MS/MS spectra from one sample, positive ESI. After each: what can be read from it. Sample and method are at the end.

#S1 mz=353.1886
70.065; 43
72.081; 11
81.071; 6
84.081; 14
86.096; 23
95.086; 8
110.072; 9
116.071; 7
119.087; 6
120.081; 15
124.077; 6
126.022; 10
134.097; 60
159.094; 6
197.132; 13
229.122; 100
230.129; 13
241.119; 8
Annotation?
Low-mass fragments fit 134.097 C9H12N+, 120.081 C8H10N+, 116.071 C5H10NO2+, 95.086 C7H11+, 86.096 C5H12N+, 84.081 C5H10N+, 81.071 C6H9+, 72.081 C4H10N+, 70.065 C4H8N+. Often a marker: 86.096 (leucine or isoleucine immonium), 70.065 (proline immonium); isomers are possible. Observed at 165 s.

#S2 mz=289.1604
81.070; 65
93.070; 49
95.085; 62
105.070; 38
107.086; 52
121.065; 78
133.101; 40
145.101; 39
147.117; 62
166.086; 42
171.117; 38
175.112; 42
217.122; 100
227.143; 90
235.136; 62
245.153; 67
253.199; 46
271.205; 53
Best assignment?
Low-mass fragments fit 171.117 C13H15+, 147.117 C11H15+, 145.101 C11H13+, 133.101 C10H13+, 107.086 C8H11+, 105.070 C8H9+, 95.085 C7H11+, 93.070 C7H9+, 81.070 C6H9+. Observed at 168 s.

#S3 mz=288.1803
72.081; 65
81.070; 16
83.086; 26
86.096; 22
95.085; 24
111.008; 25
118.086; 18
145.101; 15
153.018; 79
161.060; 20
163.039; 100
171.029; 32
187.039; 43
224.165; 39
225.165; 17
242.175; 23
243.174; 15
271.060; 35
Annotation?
Ion formula probably C14H26NO5+. Observed at 188 s.
Annotated peaks: 72.081: C4H10N+; 81.070: C6H9+; 83.086: C6H11+; 86.096: C5H12N+; 95.085: C7H11+; 111.008: C5H3O3+; 118.086: C5H12NO2+; 145.101: C11H13+; 153.018: C7H5O4+; 224.165: C13H22NO2+ loss of CH2O2 + H2O; 242.175: C13H24NO3+ loss of CH2O2

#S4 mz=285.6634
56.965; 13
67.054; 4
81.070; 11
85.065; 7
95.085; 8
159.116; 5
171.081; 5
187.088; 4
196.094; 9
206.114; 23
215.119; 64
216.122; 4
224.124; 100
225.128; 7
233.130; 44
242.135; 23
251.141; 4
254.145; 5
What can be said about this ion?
Low-mass fragments fit 81.070 C6H9+. Observed at 248 s.

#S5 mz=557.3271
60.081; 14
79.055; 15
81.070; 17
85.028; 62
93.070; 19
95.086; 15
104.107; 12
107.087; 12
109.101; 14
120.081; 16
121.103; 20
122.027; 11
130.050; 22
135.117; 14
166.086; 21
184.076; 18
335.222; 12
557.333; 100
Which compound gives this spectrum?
Low-mass fragments fit 135.117 C10H15+, 130.050 C5H8NO3+, 120.081 C8H10N+, 109.101 C8H13+, 107.087 C8H11+, 104.107 C5H14NO+, 95.086 C7H11+, 93.070 C7H9+, 85.028 C4H5O2+, 81.070 C6H9+, 79.055 C6H7+, 60.081 C3H10N+. Often a marker: 120.081 (phenylalanine immonium), 104.107 (choline), 85.028 (the acylcarnitine marker); isomers are possible. Observed at 269 s.

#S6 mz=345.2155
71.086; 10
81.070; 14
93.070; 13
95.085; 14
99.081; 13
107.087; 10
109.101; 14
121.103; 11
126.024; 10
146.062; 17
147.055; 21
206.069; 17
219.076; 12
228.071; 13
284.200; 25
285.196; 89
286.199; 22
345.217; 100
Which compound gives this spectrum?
Precursor loses C2H4O2 to 285.196. Low-mass fragments fit 109.101 C8H13+, 107.087 C8H11+, 95.085 C7H11+, 93.070 C7H9+, 81.070 C6H9+, 71.086 C5H11+. Observed at 270 s.

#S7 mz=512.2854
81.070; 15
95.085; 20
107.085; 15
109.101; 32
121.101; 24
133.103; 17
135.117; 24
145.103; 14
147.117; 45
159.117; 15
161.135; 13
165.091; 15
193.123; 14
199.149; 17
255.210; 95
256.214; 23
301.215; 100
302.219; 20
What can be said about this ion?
Low-mass fragments fit 159.117 C12H15+, 147.117 C11H15+, 135.117 C10H15+, 121.101 C9H13+, 109.101 C8H13+, 107.085 C8H11+, 95.085 C7H11+, 81.070 C6H9+. Observed at 271 s.

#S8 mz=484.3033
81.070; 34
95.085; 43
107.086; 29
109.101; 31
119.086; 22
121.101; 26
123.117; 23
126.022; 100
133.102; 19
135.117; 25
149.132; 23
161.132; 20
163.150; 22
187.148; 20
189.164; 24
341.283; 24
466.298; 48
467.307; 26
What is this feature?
Low-mass fragments fit 161.132 C12H17+, 149.132 C11H17+, 135.117 C10H15+, 133.102 C10H13+, 123.117 C9H15+, 121.101 C9H13+, 119.086 C9H11+, 109.101 C8H13+, 107.086 C8H11+, 95.085 C7H11+, 81.070 C6H9+. Observed at 281 s.

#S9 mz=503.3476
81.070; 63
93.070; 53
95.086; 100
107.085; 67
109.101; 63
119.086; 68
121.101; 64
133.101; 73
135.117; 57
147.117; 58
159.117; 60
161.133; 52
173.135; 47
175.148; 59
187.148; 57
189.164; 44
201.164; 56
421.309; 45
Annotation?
Candidate ion formulas, none certain: C29H47N2O5+ 0.68. Assuming C29H47N2O5+: peaks explained: 201.164 C15H21+, 189.164 C14H21+, 187.148 C14H19+, 175.148 C13H19+, 161.133 C12H17+, 159.117 C12H15+, 147.117 C11H15+, 135.117 C10H15+, 133.101 C10H13+, 121.101 C9H13+, 119.086 C9H11+, 109.101 C8H13+, 107.085 C8H11+, 95.086 C7H11+, 93.070 C7H9+, 81.070 C6H9+. Observed at 282 s.

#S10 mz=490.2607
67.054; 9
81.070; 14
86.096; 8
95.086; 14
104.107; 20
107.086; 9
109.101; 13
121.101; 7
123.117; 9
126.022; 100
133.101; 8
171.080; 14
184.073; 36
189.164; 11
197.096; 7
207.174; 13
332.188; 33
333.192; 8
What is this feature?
Low-mass fragments fit 133.101 C10H13+, 123.117 C9H15+, 121.101 C9H13+, 109.101 C8H13+, 107.086 C8H11+, 104.107 C5H14NO+, 95.086 C7H11+, 86.096 C5H12N+, 81.070 C6H9+, 67.054 C5H7+. Often a marker: 104.107 (choline); isomers are possible. Candidate ion formulas, none certain: C27H40NO5S+ 0.23. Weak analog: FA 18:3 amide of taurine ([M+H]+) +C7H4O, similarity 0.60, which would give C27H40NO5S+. Observed at 290 s.

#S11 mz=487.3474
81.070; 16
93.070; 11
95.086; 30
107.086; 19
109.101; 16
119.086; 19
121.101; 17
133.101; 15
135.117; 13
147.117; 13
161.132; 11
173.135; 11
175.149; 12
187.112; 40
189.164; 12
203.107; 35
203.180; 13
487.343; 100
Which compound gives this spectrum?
Low-mass fragments fit 161.132 C12H17+, 147.117 C11H15+, 135.117 C10H15+, 133.101 C10H13+, 121.101 C9H13+, 119.086 C9H11+, 109.101 C8H13+, 107.086 C8H11+, 95.086 C7H11+, 93.070 C7H9+, 81.070 C6H9+. Candidate ion formulas, none certain: C24H47N4O6+ 0.27. Observed at 296 s.

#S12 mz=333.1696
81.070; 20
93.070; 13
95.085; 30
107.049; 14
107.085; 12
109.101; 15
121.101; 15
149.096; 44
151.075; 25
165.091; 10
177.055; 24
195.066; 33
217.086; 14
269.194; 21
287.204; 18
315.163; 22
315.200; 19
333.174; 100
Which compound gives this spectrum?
Candidate ion formulas, none certain: C19H25O5+ 0.78. Assuming C19H25O5+: main product ions: 217.086 C13H13O3+, 195.066 C10H11O4+, 177.055 C10H9O3+, 165.091 C10H13O2+, 151.075 C9H11O2+, 149.096 C10H13O+, 121.101 C9H13+, 109.101 C8H13+, 107.085 C8H11+, 107.049 C7H7O+, 95.085 C7H11+, 93.070 C7H9+, 81.070 C6H9+. Observed at 297 s.

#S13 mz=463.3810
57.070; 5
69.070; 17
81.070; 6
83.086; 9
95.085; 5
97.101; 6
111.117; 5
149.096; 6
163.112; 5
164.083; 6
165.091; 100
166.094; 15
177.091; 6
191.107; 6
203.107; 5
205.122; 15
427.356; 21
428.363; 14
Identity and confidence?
Ion formula probably C29H51O4+. Another ion of the same compound would help confirm this. Observed at 347 s.
Annotated peaks: 57.070: C4H9+; 69.070: C5H9+; 81.070: C6H9+; 83.086: C6H11+; 95.085: C7H11+; 97.101: C7H13+; 111.117: C8H15+; 149.096: C10H13O+; 163.112: C11H15O+; 165.091: C10H13O2+; 177.091: C11H13O2+; 191.107: C12H15O2+; 203.107: C13H15O2+; 205.122: C13H17O2+; 427.356: C29H47O2+ loss of 2 H2O

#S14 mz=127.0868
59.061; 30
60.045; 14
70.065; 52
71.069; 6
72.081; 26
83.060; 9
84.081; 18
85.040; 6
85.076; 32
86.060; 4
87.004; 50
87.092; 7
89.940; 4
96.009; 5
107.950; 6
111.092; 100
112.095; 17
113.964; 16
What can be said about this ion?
The ion is C6H11N2O+. Observed at 358 s.

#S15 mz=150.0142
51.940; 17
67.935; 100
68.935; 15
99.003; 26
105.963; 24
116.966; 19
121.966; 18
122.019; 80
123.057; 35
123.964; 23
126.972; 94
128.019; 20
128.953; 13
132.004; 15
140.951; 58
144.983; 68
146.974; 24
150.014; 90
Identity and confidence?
Reads as inorganic or metal-containing ion. Observed at 491 s.

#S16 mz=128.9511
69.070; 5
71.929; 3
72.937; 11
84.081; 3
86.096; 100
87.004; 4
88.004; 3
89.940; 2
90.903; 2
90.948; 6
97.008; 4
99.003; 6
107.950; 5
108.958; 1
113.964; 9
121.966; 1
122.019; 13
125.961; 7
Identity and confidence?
Probably not a sample metabolite as such: iron adduct ion, FeC2H3NO2+. Observed at 511 s.

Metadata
Organism: Mus musculus
Mass spectrometer: Q-Exactive
Preparation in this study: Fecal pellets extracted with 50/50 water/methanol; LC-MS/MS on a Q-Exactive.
Run details: medium: high-fat diet; material: feces; cage: 10; genotype: LDLR knockout; extract: 50/50 water/methanol; treatment: intermittent hypoxia (IHH); time: collection 9; setting: In chamber; dose: 4 weeks; latitude and longitude as deposited: 32.84 N, 117.26 W
Title: Mouse Fecal Metabolites
